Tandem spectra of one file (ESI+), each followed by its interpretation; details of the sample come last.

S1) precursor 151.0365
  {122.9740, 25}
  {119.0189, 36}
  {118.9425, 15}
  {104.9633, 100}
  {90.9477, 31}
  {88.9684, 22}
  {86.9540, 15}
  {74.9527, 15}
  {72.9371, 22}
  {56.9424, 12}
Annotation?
Likely inorganic or metal-containing ion. Observed at 4.3 min.

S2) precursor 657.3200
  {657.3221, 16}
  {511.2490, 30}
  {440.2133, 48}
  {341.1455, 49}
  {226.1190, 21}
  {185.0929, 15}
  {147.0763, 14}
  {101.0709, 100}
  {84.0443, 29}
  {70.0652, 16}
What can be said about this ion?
Unassigned. Observed at 4.3 min.

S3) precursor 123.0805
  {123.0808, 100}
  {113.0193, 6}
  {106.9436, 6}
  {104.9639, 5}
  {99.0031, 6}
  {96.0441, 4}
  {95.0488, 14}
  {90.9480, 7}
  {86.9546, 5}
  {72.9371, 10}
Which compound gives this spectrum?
C8H11O+; most likely C8H10O as [M+H]+. No structure assigned. Observed at 4.3 min.

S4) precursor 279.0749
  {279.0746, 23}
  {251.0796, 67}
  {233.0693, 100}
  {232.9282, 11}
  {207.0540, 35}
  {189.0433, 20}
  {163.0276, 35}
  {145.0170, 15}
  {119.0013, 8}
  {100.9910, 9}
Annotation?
Likely metal adduct ion. Observed at 4.3 min.

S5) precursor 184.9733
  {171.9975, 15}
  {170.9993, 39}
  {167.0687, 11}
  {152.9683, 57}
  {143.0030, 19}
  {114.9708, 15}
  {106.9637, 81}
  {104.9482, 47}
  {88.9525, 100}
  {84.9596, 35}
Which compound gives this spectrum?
Likely inorganic or metal-containing ion. Observed at 4.3 min.

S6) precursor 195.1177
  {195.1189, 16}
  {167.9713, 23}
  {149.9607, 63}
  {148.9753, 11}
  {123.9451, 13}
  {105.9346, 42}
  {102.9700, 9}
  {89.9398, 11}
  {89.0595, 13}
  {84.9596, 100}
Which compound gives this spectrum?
Likely inorganic or metal-containing ion. Observed at 4.3 min.

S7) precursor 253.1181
  {253.1147, 29}
  {238.9884, 17}
  {208.9776, 23}
  {207.1130, 22} C11H15N2O2+ (CH2O2 lost)
  {190.9676, 10}
  {166.0857, 100} C9H12NO2+ (C3H5NO2 lost)
  {120.0805, 53} C8H10N+
  {98.9843, 20}
  {84.9599, 10}
  {60.0444, 32} C2H6NO+
Identity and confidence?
[M+H]+ of C12H16N2O4; probably Ser-phe, NC(CO)C(=O)NC(Cc1ccccc1)C(=O)O or a near isomer. A better scan would help confirm this. Observed at 4.3 min.
Possible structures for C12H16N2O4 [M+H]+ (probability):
- Ser-phe, NC(CO)C(=O)NC(Cc1ccccc1)C(=O)O: 0.88
- not listed: 0.12

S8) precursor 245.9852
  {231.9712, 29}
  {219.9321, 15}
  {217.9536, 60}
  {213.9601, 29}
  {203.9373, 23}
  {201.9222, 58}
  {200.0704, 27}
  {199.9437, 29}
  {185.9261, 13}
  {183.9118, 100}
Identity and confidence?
Likely inorganic or metal-containing ion. Observed at 4.3 min.

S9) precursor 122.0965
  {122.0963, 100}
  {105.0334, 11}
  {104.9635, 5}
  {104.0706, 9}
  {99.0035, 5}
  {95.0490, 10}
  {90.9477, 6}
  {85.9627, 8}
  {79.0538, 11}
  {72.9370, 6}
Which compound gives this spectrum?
Ion formula probably C8H12N+. This spectrum alone may not be enough to confirm it. Observed at 4.4 min.

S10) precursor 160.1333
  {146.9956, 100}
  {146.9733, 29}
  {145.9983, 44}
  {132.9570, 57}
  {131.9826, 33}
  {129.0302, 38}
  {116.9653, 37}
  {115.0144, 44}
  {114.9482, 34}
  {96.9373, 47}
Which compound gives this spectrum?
C8H18NO2+; most likely C8H14O2 as [M+NH4]+. No structure assigned. Some main peaks are unassigned, so the spectrum may be mixed. Observed at 4.4 min.

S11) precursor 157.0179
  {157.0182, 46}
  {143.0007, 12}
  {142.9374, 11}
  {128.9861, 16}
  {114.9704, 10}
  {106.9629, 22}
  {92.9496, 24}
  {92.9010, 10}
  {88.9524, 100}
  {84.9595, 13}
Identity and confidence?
Likely inorganic or metal-containing ion. Observed at 4.4 min.

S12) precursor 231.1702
  {231.1689, 10} precursor
  {217.9540, 4}
  {214.0770, 5}
  {203.0230, 3}
  {198.9856, 6}
  {186.0824, 3}
  {183.9117, 5}
  {96.0053, 4}
  {86.0963, 100} C5H12N+
  {69.0699, 3}
Identity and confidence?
Ion formula probably C11H23N2O3+. This spectrum alone may not be enough to confirm it. Observed at 4.4 min.

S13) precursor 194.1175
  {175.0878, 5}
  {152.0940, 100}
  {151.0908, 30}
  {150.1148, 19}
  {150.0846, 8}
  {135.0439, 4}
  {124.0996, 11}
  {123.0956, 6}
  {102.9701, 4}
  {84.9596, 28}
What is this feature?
Ion formula probably C11H16NO2+. This spectrum alone may not be enough to confirm it. Some main peaks are unassigned, so the spectrum may be mixed. Observed at 4.4 min.

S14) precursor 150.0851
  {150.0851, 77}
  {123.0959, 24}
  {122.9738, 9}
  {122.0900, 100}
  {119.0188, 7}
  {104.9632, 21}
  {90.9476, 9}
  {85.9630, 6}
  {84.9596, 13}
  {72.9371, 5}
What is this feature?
Likely inorganic or metal-containing ion. A better scan would help confirm this. Observed at 4.4 min.

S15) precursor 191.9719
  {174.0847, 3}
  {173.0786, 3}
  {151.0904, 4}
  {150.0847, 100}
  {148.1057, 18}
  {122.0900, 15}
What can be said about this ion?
Likely inorganic or metal-containing ion. A better scan would help confirm this. Observed at 4.4 min.

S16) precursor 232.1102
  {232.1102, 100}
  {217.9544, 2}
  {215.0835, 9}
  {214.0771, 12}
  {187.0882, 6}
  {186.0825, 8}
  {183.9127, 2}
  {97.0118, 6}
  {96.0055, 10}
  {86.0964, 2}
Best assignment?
Neutral losses: NH3 to 215.0835, CH3NO to 187.0882. Observed at 4.4 min.

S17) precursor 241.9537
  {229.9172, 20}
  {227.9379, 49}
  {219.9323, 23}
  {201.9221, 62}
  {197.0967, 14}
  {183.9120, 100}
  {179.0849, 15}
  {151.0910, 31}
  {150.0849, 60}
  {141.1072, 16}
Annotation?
Reads as iron adduct ion (FeC4H10O6S+). Observed at 4.4 min.

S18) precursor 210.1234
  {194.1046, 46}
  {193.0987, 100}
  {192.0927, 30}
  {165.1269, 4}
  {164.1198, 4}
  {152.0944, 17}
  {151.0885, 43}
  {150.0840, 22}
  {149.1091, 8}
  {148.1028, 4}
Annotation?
Ion formula probably C10H16N3O2+. Observed at 4.4 min.

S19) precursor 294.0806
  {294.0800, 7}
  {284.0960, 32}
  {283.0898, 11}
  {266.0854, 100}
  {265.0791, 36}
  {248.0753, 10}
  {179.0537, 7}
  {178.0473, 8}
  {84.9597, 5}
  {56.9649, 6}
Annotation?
Neutral losses: CO to 266.0854, CH2O2 to 248.0753. Observed at 4.4 min.

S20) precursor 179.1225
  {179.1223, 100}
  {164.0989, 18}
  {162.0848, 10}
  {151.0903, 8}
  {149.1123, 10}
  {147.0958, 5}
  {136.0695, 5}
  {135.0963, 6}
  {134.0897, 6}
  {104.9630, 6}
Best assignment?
Neutral losses: C2H4 to 151.0903, CH2O to 149.1123, CH4O to 147.0958. Observed at 4.4 min.

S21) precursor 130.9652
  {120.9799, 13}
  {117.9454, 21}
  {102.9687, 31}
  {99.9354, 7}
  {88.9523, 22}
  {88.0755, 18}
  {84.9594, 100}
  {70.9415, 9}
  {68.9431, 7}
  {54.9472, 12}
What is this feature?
Likely inorganic or metal-containing ion. Observed at 4.4 min.

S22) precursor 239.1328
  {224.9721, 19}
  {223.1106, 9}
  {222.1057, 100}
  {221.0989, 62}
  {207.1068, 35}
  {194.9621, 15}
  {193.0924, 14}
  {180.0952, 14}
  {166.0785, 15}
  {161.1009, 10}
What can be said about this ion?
Neutral losses: NH3 to 222.1057, CH4O to 207.1068. Observed at 4.4 min.

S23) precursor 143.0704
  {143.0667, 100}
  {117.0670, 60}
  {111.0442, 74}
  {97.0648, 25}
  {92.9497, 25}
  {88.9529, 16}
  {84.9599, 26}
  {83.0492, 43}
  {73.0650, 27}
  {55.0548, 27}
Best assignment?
Neutral losses: CH4O to 111.0442, CH2O2 to 97.0648, C2H4O2 to 83.0492. Observed at 4.4 min.

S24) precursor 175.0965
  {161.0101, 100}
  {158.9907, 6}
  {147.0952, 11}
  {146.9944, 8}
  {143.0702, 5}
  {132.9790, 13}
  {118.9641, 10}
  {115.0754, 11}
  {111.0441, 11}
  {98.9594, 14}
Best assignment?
Neutral losses: C2H4O2 to 115.0754. Observed at 4.4 min.

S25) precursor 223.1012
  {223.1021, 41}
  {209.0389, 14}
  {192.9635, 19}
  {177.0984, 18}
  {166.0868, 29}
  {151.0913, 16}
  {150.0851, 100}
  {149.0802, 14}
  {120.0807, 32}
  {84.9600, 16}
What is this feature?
No annotation. Observed at 4.4 min.

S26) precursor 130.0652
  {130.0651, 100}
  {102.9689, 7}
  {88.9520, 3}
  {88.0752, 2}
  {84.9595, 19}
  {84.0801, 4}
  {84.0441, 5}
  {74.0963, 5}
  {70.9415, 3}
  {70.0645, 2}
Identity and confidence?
Ion formula probably C9H8N+. This spectrum alone may not be enough to confirm it. Observed at 4.4 min.

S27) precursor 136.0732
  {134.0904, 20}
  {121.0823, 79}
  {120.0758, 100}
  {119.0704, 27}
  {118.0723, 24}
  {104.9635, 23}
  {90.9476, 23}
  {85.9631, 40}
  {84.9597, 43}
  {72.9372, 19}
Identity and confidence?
Likely inorganic or metal-containing ion. A better scan would help confirm this. Observed at 4.4 min.

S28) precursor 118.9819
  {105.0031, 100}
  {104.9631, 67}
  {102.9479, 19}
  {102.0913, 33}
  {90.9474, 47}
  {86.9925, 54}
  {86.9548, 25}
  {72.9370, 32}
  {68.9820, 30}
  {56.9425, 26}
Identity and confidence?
Likely inorganic or metal-containing ion. A better scan would help confirm this. Observed at 4.4 min.

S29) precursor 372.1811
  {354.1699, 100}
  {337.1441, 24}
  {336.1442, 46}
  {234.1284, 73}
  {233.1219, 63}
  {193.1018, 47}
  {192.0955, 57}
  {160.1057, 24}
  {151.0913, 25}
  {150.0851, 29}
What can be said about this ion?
Neutral losses: H2O to 354.1699, H2O + NH3 to 337.1441. Observed at 4.4 min.

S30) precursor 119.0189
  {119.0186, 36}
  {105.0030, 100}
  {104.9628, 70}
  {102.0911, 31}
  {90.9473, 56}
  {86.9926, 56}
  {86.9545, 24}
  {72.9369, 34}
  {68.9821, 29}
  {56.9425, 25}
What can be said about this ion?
Neutral losses: CH4O to 86.9926. Observed at 4.5 min.

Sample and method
Species: Mus musculus
Instrument: Q Exactive HF
Run details: material: pancreatic islets
Data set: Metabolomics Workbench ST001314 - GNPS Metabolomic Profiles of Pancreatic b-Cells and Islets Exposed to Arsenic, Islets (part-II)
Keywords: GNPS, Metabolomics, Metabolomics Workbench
